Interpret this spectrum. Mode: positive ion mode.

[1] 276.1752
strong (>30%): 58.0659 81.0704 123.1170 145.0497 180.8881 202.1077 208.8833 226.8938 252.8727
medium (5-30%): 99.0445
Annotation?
Fragments with one fitting formula: 123.1170 C9H15+, 81.0704 C6H9+, 58.0659 C3H8N+. No confident formula. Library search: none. RT = 2.9 min

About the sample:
Source given for the study: chemicals
Instrument: Q Exactive Plus
Study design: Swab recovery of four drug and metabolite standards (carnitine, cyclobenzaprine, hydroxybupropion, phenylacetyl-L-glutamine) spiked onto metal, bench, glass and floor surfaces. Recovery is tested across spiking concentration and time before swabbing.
Dose: 0.05 uM
Material: hydroxybupropion
Time: 10080 min
Setting: Metal surface
Dataset: Swabbing Project Massive Documents data
